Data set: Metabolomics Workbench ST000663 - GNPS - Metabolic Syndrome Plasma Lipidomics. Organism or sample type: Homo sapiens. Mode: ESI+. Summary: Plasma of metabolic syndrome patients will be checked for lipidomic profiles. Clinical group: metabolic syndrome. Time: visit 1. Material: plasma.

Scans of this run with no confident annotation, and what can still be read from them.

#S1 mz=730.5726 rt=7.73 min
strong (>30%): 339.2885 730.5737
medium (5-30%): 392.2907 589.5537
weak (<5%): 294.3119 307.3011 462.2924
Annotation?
A weak lead: PE O-36:2, C41H80NO7P, [M+H]+. Estimated probability 0.55.
Fragment ions: 339.2885 = C21H39O3+; 392.2907 = C20H43NO4P+; 589.5537 = C39H73O3+; 730.5737 = C41H81NO7P+ precursor

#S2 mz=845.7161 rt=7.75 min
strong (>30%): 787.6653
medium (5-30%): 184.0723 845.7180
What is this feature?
Ion formula probably C48H97N2O9+. This ion alone may not settle the call. Estimated probability 0.71.
Fragment ions: 184.0723 = C9H12O4+•; 787.6653 = C46H91O9+; 845.7180 = C48H97N2O9+ precursor

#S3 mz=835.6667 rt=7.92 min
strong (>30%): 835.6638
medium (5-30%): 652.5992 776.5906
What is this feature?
Likely formula C47H93N2O6P ([M+Na]+, ion C47H93N2NaO6P+). Estimated probability 0.75.
Fragment ions: 776.5906 = C44H84NNaO6P+; 835.6638 = C47H93N2NaO6P+ precursor

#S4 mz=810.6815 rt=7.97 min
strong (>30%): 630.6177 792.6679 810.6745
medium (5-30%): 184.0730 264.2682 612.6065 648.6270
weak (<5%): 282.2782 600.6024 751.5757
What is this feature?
A weak lead: HexCer 42:2;O2, C48H91NO8, [M+H]+. Estimated probability 0.55.
Fragment ions: 184.0730 = C9H12O4+•; 264.2682 = C18H34N+; 612.6065 = C42H78NO+; 630.6177 = C42H80NO2+; 648.6270 = C42H82NO3+; 792.6679 = C48H90NO7+; 810.6745 = C48H92NO8+ precursor

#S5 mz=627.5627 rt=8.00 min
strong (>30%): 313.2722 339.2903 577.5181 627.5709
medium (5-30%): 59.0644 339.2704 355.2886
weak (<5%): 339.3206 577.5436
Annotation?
Formula candidates: C37H75N2O5+ (78% of fragment height). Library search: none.

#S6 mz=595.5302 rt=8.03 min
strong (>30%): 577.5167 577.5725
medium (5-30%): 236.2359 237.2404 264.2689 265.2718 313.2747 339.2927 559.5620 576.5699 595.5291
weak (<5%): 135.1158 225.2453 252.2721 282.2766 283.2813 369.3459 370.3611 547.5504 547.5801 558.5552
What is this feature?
The ion is C37H71O5+. A better scan would help confirm this. Some main peaks are unassigned, so the spectrum may be mixed.

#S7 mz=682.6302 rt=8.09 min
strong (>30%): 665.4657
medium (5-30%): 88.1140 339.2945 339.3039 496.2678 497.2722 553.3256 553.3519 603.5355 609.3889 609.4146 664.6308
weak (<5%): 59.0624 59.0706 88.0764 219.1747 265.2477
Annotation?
Ion formula probably C42H84NO5+. Some main peaks are unassigned, so the spectrum may be mixed.

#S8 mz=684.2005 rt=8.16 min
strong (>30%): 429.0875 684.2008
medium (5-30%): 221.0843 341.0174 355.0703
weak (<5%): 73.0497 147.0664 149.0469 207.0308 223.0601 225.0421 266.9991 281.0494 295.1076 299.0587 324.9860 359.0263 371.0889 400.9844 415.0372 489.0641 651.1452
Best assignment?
Likely siloxane background ion. Estimated probability 0.95.

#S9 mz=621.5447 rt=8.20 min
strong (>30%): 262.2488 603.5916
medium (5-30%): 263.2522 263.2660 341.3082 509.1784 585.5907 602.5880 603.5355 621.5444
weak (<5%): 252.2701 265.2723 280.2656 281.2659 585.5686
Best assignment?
Ion formula probably C39H73O5+. Some main peaks are unassigned, so the spectrum may be mixed.

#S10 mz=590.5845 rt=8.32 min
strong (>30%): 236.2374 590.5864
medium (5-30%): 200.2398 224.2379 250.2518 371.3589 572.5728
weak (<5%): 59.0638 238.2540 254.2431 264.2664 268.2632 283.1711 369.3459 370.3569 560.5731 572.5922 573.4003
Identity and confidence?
A weak lead: Cer 39:1;O2, C39H77NO3, [M+H-H2O]+. Estimated probability 0.51.
Fragment ions: 224.2379 = C15H30N+; 236.2374 = C16H30N+; 250.2518 = C17H32N+; 268.2632 = C17H34NO+; 560.5731 = C38H74NO+; 572.5728 = C39H74NO+; 590.5864 = C39H76NO2+ precursor

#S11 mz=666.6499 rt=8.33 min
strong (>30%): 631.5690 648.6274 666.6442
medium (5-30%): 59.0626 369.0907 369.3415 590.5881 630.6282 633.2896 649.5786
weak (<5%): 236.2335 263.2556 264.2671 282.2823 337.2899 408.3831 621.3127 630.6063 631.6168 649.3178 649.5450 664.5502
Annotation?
Likely inorganic or metal-containing ion. A better scan would help confirm this. Estimated probability 0.71.

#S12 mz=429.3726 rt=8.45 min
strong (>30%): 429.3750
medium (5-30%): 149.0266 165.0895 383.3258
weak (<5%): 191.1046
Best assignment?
Ion formula probably C29H49O2+. A better scan would help confirm this.

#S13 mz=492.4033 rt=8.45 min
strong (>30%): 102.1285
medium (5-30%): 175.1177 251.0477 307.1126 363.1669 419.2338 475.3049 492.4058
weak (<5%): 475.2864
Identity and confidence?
By mass alone: 102.1285 C6H16N+. Formula candidates: C30H54NO4+ (37% of fragment height). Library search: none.

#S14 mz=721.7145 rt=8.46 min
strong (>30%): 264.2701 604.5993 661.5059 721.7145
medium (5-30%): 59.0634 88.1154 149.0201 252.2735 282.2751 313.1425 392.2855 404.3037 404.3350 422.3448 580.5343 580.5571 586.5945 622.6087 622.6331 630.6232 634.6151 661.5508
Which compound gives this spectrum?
A weak lead: Cer 46:2;O2, C46H89NO3, [M+NH4]+. Estimated probability 0.59.
Fragment ions: 264.2701 = C18H34N+; 604.5993 = C40H78NO2+; 622.6331 = C44H80N+; 634.6151 = C41H80NO3+; 721.7145 = C46H93N2O3+ precursor

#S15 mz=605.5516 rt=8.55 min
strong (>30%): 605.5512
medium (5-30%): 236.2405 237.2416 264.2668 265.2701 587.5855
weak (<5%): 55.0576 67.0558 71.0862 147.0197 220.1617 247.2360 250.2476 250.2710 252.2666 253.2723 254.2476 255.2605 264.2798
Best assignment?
Ion formula probably C39H73O4+. This ion alone may not settle the call.

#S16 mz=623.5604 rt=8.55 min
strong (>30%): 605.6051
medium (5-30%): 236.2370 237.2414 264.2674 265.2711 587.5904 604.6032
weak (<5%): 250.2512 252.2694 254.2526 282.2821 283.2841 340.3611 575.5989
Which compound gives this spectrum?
The ion is C39H75O5+. Some main peaks are unassigned, so the spectrum may be mixed.

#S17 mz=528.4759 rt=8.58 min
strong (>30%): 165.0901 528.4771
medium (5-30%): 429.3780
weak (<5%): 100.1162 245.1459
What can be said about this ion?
Ion formula probably C35H62NO2+. Estimated probability 0.75.
Fragment ions: 165.0901 = C10H13O2+; 528.4771 = C35H62NO2+ precursor

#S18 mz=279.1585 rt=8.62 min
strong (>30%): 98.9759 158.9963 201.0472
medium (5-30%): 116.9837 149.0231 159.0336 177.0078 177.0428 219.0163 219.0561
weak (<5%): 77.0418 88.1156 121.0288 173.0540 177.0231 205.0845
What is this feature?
Reads as calcium adduct ion (CaC10H27N2O4+). Estimated probability 0.73.

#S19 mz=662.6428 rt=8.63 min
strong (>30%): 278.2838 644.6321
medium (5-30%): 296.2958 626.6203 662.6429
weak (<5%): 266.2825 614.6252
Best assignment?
A weak lead: Cer 43:2;O2, C43H83NO3, [M+H]+. Estimated probability 0.59.
Fragment ions: 266.2825 = C18H36N+; 278.2838 = C19H36N+; 296.2958 = C19H38NO+; 626.6203 = C43H80NO+; 644.6321 = C43H82NO2+; 662.6429 = C43H84NO3+ precursor

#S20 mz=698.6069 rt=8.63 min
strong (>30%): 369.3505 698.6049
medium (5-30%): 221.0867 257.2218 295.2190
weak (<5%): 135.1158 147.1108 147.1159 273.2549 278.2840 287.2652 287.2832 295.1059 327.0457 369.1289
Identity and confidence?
Likely formula C45H76O4 ([M+NH4]+, ion C45H80NO4+). Likely class: Steroids and steroid derivatives. Estimated probability 0.90.
Fragment ions: 278.2840 = C19H36N+; 369.3505 = C27H45+; 698.6049 = C45H80NO4+ precursor

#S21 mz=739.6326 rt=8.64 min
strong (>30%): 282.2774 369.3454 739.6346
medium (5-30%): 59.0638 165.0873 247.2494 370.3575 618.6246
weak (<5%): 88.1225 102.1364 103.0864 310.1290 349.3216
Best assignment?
Ion formula probably C47H83N2O4+. This ion alone may not settle the call. Estimated probability 0.75.
Fragment ions: 165.0873 = C5H13N2O4+; 282.2774 = C18H36NO+; 349.3216 = C22H41N2O+; 369.3454 = C22H45N2O2+; 739.6346 = C47H83N2O4+ precursor

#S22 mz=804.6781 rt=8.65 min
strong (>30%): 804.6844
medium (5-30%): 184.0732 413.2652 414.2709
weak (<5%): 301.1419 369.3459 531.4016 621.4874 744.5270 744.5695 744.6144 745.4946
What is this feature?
Likely formula C46H94NO7P ([M+H]+, ion C46H95NO7P+). A better scan would help confirm this. Estimated probability 0.80.
Fragment ions: 184.0732 = C5H15NO4P+; 413.2652 = C19H42O7P+; 621.4874 = C34H70O7P+; 804.6844 = C46H95NO7P+ precursor
